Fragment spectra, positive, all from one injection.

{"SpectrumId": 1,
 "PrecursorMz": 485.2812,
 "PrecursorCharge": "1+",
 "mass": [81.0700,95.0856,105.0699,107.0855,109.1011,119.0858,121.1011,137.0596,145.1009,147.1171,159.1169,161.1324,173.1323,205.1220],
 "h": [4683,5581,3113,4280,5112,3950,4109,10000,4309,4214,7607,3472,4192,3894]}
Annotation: Small ions: 173.1323 C13H17+, 161.1324 C12H17+, 159.1169 C12H15+, 147.1171 C11H15+, 145.1009 C11H13+, 119.0858 C9H11+, 109.1011 C8H13+, 107.0855 C8H11+, 105.0699 C8H9+, 95.0856 C7H11+, 81.0700 C6H9+. RT = 4.6 min

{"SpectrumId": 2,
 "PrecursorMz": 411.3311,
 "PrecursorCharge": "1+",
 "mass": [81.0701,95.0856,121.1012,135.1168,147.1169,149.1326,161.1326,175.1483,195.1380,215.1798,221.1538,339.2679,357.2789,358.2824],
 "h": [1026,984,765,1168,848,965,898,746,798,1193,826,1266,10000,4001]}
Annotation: Likely formula C24H40O4 ([M+NH4]+, ion C24H44NO4+). Likely class: Steroids and steroid derivatives. The selected precursor is its M+1 isotope peak. RT = 5.0 min

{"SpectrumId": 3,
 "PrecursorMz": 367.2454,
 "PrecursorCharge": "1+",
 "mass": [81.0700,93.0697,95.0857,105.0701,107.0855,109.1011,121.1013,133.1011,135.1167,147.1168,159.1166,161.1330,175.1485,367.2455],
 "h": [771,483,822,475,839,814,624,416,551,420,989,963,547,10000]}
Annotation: Likely formula C19H36O5 ([M+Na]+, ion C19H36NaO5+). Another ion of the same compound would help confirm this. RT = 4.9 min.
Fragment ions: m/z 81.0700 C6H9+; m/z 93.0697 C7H9+; m/z 95.0857 C7H11+; m/z 105.0701 C8H9+; m/z 107.0855 C8H11+; m/z 109.1011 C8H13+; m/z 133.1011 C10H13+; m/z 135.1167 C10H15+; m/z 147.1168 C11H15+; m/z 159.1166 C12H15+; m/z 161.1330 C12H17+; m/z 175.1485 C13H19+; m/z 367.2455 precursor

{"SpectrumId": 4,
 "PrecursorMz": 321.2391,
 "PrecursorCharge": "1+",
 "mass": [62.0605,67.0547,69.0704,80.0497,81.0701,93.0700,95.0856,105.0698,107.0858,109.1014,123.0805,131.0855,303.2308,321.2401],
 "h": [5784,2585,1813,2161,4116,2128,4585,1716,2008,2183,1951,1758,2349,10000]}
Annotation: Tentative composition C18H34NaO3+. Another ion of the same compound would help confirm this. RT = 4.8 min.
Fragment ions: m/z 67.0547 C5H7+; m/z 69.0704 C5H9+; m/z 81.0701 C6H9+; m/z 93.0700 C7H9+; m/z 95.0856 C7H11+; m/z 105.0698 C8H9+; m/z 107.0858 C8H11+; m/z 109.1014 C8H13+; m/z 123.0805 C8H11O+; m/z 131.0855 C10H11+; m/z 303.2308 C18H32NaO2+ (loss of H2O); m/z 321.2401 precursor

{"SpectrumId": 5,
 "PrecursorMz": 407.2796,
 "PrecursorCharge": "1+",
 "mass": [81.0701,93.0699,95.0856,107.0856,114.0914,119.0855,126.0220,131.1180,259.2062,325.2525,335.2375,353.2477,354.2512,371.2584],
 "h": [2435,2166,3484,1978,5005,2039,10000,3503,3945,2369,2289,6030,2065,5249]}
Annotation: Likely formula C24H38O5 ([M+H]+, ion C24H39O5+). Likely class: Steroids and steroid derivatives. RT = 4.9 min.
Fragment ions: m/z 81.0701 C6H9+; m/z 93.0699 C7H9+; m/z 95.0856 C7H11+; m/z 107.0856 C8H11+; m/z 119.0855 C9H11+; m/z 259.2062 C18H27O+; m/z 325.2525 C23H33O+ (loss of CH6O4); m/z 335.2375 C24H31O+ (loss of H8O4); m/z 353.2477 C24H33O2+ (loss of 3 H2O); m/z 371.2584 C24H35O3+ (loss of 2 H2O)

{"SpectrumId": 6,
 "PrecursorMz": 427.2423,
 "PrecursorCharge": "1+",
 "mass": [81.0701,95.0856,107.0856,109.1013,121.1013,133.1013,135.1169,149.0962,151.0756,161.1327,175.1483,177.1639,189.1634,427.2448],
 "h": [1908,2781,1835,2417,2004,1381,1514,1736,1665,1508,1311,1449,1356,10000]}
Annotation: Candidate ion formulas, none certain: C21H35N2O7+ (score 0.15, explains 100%). Small ions: 161.1327 C12H17+, 135.1169 C10H15+, 133.1013 C10H13+, 109.1013 C8H13+, 107.0856 C8H11+, 95.0856 C7H11+, 81.0701 C6H9+. RT = 5.1 min

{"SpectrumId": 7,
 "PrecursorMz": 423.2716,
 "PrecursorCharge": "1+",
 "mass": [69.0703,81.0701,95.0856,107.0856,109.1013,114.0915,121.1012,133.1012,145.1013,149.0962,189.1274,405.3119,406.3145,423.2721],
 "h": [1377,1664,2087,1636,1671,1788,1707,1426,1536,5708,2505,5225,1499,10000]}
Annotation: Small ions: 145.1013 C11H13+, 133.1012 C10H13+, 109.1013 C8H13+, 107.0856 C8H11+, 95.0856 C7H11+, 81.0701 C6H9+, 69.0703 C5H9+. RT = 4.9 min

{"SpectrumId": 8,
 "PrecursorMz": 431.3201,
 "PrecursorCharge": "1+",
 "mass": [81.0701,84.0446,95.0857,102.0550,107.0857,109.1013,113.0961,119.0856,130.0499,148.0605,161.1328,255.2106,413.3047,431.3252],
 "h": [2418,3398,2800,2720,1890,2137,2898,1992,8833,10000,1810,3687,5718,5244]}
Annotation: Small ions: 161.1328 C12H17+, 130.0499 C5H8NO3+, 119.0856 C9H11+, 109.1013 C8H13+, 107.0857 C8H11+, 102.0550 C4H8NO2+, 95.0857 C7H11+, 84.0446 C4H6NO+, 81.0701 C6H9+. RT = 5.1 min

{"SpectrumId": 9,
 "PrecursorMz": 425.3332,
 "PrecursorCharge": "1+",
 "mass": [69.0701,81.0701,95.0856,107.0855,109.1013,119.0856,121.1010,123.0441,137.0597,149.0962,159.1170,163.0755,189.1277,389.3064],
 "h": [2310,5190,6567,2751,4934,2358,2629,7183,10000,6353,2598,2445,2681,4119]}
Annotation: Small ions: 159.1170 C12H15+, 119.0856 C9H11+, 109.1013 C8H13+, 107.0855 C8H11+, 95.0856 C7H11+, 81.0701 C6H9+, 69.0701 C5H9+. RT = 5.0 min

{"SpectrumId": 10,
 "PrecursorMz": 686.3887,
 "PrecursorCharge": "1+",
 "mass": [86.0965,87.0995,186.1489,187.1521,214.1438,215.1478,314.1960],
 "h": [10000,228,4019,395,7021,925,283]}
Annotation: Candidate ion formulas, none certain: C33H61NNaO10S+ (score 0.21, explains 96%). Small ions: 86.0965 C5H12N+. RT = 4.8 min

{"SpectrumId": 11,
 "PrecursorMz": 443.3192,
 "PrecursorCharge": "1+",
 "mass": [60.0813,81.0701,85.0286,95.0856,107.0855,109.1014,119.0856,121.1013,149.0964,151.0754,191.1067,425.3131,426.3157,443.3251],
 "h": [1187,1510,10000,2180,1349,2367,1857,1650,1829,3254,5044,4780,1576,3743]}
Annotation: Tentative composition C22H43N4O5+. This spectrum alone may not be enough to confirm it. RT = 4.8 min.
Fragment ions: m/z 60.0813 C3H10N+; m/z 81.0701 C6H9+; m/z 85.0286 C4H5O2+; m/z 95.0856 C7H11+; m/z 107.0855 C8H11+; m/z 109.1014 C8H13+; m/z 119.0856 C9H11+; m/z 149.0964 C10H13O+; m/z 151.0754 C9H11O2+; m/z 191.1067 C12H15O2+; m/z 425.3131 C22H41N4O4+ (loss of H2O); m/z 443.3251 precursor

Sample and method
Species: Mus musculus
Instrument: Q Exactive
Study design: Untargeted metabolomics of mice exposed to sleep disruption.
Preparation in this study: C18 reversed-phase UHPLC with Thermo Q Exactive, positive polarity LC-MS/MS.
Treatment: sleep disruption (group not specified)
Strain: C57BL/6N
Method: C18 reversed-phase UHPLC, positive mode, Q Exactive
Dataset: ONR MouseStudy
